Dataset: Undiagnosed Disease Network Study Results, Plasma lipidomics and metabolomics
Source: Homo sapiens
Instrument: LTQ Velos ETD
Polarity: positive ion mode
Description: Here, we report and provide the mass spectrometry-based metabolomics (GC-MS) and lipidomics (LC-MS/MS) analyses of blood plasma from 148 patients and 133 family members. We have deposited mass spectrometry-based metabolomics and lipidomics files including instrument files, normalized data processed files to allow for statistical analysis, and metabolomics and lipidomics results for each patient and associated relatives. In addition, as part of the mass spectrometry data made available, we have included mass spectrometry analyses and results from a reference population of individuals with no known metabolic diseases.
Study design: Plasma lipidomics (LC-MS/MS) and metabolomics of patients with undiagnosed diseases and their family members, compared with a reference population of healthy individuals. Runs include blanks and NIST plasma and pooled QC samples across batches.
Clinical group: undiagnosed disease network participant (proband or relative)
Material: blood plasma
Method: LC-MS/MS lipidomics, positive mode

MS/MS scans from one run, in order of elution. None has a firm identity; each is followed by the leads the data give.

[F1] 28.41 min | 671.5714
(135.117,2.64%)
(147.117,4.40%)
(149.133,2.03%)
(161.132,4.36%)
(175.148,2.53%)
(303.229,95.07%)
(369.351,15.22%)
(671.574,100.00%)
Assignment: Tentatively the lipid CE 18:2 (C45H76O2, [M+Na]+).
Assigned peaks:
  147.117 = C11H15+
  161.132 = C12H17+
  303.229 = C18H32NaO2+
  369.351 = C27H45+
  671.574 = C45H76NaO2+ (precursor)

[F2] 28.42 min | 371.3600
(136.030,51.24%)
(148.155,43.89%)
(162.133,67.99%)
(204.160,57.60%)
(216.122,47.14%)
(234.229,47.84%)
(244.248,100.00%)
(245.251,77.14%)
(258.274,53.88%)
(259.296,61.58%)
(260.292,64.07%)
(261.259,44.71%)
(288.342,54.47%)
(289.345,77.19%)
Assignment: No formula scored well. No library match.

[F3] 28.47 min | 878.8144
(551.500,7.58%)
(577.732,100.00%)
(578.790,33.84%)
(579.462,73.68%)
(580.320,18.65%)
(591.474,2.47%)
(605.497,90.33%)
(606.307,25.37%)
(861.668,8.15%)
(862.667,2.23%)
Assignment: Best ion formula, uncertain: C55H108NO6+. Much of the strong signal is not assigned to this ion.

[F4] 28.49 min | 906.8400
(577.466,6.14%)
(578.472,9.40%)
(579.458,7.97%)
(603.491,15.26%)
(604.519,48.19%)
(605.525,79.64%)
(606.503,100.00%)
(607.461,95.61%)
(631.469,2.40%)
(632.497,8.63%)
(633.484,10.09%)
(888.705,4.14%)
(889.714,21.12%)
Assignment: Best ion formula, uncertain: C57H110NO6+. What was isolated is the M+2 isotope of that ion.

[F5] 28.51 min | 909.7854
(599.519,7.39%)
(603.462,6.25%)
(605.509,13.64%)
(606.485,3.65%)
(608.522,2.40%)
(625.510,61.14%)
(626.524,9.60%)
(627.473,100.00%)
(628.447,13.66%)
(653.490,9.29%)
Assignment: Best ion formula, uncertain: C57H106NaO6+. Another ion of the same compound would help confirm this. Much of the strong signal is not assigned to this ion.

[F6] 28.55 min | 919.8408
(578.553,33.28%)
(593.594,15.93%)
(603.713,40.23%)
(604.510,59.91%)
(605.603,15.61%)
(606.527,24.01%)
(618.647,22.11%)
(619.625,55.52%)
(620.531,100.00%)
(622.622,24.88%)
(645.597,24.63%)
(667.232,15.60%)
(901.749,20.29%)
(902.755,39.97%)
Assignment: Best ion formula, uncertain: C57H111N2O6+. Another ion of the same compound would help confirm this.

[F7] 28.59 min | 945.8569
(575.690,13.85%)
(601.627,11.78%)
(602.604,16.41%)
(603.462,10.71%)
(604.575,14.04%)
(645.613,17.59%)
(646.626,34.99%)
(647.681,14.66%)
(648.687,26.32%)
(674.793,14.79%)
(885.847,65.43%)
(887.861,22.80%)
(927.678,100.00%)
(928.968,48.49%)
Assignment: Ion formula C59H113N2O6+; adduct and structure open. Another ion of the same compound would help confirm this.

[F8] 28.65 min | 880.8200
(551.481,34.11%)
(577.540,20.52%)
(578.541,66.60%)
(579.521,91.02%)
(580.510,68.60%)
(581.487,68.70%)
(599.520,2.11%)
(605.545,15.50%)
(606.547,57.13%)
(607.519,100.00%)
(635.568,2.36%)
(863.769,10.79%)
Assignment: Best ion formula, uncertain: C55H108NO6+. What was isolated is the M+2 isotope of that ion.

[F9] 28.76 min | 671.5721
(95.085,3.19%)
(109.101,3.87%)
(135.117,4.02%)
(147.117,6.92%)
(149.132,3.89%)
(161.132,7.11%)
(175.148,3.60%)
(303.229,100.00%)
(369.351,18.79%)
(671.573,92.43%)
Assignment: Tentatively the lipid CE 18:2 (C45H76O2, [M+Na]+).
Assigned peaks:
  135.117 = C10H15+
  147.117 = C11H15+
  161.132 = C12H17+
  303.229 = C18H32NaO2+
  369.351 = C27H45+
  671.573 = C45H76NaO2+ (precursor)

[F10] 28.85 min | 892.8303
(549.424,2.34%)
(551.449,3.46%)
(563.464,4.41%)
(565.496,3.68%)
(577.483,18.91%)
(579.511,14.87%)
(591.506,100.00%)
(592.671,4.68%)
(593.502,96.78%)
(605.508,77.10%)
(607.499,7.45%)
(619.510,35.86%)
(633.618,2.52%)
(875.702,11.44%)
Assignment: Best ion formula, uncertain: C56H110NO6+. Much of the strong signal is not assigned to this ion.

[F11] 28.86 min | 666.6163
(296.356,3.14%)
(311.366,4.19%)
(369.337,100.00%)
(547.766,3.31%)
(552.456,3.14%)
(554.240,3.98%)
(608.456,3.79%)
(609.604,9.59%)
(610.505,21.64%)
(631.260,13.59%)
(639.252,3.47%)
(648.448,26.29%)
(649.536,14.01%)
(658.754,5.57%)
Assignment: Best ion formula, uncertain: C45H80NO2+. A better scan would help confirm this.

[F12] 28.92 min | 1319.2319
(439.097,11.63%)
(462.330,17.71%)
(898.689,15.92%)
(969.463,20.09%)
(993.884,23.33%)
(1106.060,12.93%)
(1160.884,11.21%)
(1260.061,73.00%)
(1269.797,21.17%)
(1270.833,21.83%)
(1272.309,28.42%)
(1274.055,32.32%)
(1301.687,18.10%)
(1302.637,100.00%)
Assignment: Ion formula C90H160NO4+; adduct and structure open. Another ion of the same compound would help confirm this. Much of the strong signal is not assigned to this ion.

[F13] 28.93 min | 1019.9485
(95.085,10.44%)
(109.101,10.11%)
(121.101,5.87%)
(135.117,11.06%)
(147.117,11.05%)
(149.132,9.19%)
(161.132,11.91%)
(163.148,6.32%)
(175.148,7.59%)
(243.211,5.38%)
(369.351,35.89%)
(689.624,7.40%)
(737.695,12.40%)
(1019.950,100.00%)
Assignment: Likely formula C72H122O2 ([M+H]+, ion C72H123O2+). A better scan would help confirm this.
Assigned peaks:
  95.085 = C7H11+
  109.101 = C8H13+
  121.101 = C9H13+
  135.117 = C10H15+
  147.117 = C11H15+
  149.132 = C11H17+
  161.132 = C12H17+
  163.148 = C12H19+
  175.148 = C13H19+
  243.211 = C18H27+
  369.351 = C27H45+
  689.624 = C48H81O2+
  737.695 = C54H89+
  1019.950 = C72H123O2+ (precursor)
Structure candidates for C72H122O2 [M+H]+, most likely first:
  CC(C)CCCC(C)C1CCC2C3CC=C4CC(CCCCCCCCC=CCCCCCCCC(=O)OC5CCC6(C)C(=CCC7C6CCC6(C)C(C(C)CCCC(C)C)CCC76)C5)CCC4(C)C3CCC12C (0.25)
  not listed (0.75)

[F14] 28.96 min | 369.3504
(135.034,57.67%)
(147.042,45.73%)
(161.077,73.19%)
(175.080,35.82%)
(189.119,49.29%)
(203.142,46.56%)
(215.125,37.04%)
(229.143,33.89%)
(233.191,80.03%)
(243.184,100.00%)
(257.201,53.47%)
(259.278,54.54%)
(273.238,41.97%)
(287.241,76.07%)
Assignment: Ion formula C27H45+; adduct and structure open. A better scan would help confirm this. Much of the strong signal is not assigned to this ion.

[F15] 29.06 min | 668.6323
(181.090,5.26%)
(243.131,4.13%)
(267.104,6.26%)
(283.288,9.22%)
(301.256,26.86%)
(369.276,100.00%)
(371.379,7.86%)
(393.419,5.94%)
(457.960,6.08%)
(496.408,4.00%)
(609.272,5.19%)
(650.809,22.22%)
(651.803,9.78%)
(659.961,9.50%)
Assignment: Ion formula C45H82NO2+; adduct and structure open. A better scan would help confirm this. Much of the strong signal is not assigned to this ion.
